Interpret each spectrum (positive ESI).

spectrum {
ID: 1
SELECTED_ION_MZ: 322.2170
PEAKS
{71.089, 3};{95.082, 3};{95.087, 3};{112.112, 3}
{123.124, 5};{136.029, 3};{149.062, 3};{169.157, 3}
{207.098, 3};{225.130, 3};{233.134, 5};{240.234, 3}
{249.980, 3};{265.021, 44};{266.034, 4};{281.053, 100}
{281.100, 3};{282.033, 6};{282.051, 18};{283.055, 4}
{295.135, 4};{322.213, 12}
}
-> Reads as siloxane background ion. It comes off at 11.9 min.

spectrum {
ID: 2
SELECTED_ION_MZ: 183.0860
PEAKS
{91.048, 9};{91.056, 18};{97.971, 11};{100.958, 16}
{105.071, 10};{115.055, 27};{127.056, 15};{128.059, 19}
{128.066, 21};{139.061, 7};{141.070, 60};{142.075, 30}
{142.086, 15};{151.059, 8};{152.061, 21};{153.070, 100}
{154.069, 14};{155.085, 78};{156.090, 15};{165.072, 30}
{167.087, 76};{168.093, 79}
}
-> Ion formula probably C6H15O6+. Much of the strong signal is not assigned to this ion. It comes off at 6.2 min.

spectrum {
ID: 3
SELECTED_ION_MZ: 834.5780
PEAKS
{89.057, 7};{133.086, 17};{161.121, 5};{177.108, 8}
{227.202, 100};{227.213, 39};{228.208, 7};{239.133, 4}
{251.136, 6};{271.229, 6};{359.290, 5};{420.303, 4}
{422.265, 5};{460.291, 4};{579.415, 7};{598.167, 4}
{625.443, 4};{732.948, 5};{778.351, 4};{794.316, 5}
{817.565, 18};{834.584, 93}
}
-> [M+NH4]+ of C40H80O16; a weak lead is CCCCCCCCCCCC(=O)OCCOCCOCCOCCOCCOCCOCCOCCOCCOCCOCCOCCOCCOCCO or something close to it. Likely class: Fatty Acyls. This scan alone may not settle the call. It comes off at 10.1 min.
Peaks:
  834.584 = precursor
  227.202 = C14H27O2+
  133.086 = C6H13O3+
Chance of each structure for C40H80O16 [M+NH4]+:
  CCCCCCCCCCCC(=O)OCCOCCOCCOCCOCCOCCOCCOCCOCCOCCOCCOCCOCCOCCO, p=0.69
  other, p=0.31

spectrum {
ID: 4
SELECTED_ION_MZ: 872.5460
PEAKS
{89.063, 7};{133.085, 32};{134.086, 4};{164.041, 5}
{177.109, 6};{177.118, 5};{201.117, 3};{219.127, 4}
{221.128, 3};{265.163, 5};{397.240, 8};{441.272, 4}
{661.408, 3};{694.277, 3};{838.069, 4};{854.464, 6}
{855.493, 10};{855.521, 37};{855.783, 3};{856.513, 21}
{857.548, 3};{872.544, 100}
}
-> Ion formula probably C38H82NO20+. This scan alone may not settle the call. It comes off at 5.2 min.
Peaks:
  872.544 = precursor
  856.513 = C37H78NO20+ (loss of CH4)
  855.521 = C38H79O20+ (loss of NH3)
  265.163 = C12H25O6+
  133.085 = C6H13O3+

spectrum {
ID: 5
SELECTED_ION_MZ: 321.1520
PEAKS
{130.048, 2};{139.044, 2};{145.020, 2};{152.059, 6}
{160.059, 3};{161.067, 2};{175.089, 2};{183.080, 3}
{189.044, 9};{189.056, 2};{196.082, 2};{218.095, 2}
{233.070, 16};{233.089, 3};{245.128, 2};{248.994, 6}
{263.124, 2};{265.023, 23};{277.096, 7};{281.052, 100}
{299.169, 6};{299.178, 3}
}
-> Reads as siloxane background ion. It comes off at 9.7 min.

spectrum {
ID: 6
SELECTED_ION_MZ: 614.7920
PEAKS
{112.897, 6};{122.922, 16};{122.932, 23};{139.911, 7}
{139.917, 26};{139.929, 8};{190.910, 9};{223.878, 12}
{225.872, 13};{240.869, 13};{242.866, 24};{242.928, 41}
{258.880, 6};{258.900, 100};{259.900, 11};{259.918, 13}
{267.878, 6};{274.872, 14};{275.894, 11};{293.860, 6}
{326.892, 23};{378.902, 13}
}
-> Reads as inorganic or metal-containing ion. It comes off at 0.4 min.

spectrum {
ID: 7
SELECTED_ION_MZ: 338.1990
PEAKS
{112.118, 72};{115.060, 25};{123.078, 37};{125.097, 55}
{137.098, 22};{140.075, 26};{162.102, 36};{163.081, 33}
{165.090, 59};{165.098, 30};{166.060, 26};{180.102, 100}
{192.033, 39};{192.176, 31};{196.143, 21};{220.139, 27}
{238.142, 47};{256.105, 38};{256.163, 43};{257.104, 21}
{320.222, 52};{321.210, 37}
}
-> Ion formula probably C18H28NO5+. Much of the strong signal is not assigned to this ion. It comes off at 4.7 min.

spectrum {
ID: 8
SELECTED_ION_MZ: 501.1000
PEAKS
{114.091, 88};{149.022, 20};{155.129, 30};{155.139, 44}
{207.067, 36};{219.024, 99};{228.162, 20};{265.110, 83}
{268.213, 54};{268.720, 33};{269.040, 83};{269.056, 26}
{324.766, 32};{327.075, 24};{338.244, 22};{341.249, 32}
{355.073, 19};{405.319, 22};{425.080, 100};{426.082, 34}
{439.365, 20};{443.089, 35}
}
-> Ion formula probably C22H22NaO12+. This scan alone may not settle the call. It comes off at 5.7 min.

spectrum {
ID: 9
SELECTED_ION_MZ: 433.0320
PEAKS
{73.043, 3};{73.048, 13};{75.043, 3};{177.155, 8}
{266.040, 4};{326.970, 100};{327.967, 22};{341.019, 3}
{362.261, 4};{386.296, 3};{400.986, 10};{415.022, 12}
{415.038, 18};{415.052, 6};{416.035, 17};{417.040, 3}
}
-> Reads as inorganic or metal-containing ion. This scan alone may not settle the call. It comes off at 14.6 min.

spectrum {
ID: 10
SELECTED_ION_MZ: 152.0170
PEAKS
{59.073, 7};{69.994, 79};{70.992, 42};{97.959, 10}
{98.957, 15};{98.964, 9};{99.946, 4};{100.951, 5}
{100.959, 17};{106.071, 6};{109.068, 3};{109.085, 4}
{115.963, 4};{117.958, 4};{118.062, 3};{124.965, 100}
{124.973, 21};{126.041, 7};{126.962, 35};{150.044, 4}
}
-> Reads as inorganic or metal-containing ion. It comes off at 10.8 min.

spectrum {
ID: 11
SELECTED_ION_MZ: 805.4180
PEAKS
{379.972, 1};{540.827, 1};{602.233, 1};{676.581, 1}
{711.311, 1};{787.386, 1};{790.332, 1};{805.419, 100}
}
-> Ion formula probably C34H70KO18+. This ion alone may not settle the call. It comes off at 5.0 min.

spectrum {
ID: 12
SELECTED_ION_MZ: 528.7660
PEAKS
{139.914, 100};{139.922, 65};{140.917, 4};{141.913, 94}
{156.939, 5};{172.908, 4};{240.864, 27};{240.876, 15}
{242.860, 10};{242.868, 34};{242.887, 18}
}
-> Reads as inorganic or metal-containing ion. It comes off at 0.4 min.

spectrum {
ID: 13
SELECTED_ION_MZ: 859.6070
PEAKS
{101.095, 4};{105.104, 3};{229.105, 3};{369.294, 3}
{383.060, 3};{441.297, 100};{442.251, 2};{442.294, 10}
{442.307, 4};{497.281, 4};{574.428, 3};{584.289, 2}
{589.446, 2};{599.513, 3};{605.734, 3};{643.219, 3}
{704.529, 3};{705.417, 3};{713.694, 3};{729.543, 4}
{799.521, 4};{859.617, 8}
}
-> Ion formula C52H84NaO8+; adduct and structure open. This scan alone may not settle the call. It comes off at 13.4 min.

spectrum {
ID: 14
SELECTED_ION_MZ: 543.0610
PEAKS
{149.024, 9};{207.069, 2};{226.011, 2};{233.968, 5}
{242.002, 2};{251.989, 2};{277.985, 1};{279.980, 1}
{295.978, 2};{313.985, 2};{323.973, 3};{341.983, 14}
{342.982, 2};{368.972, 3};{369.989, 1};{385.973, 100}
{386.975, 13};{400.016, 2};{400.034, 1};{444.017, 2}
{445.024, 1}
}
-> Reads as inorganic or metal-containing ion. It comes off at 4.3 min.

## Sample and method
Source given for the study: cover crops
Study design: Root exudates of about 19 cover crop species were profiled by untapped LC-MS/MS in data-dependent acquisition mode. Each species has about three replicates, alongside pooled QC and blank samples. The design supports comparing exudate profiles between species.
Preparation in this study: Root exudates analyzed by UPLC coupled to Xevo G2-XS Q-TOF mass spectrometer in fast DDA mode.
Material: root exudate
Study: CoverCrop RootExudates LCMS/MS DDA
Repository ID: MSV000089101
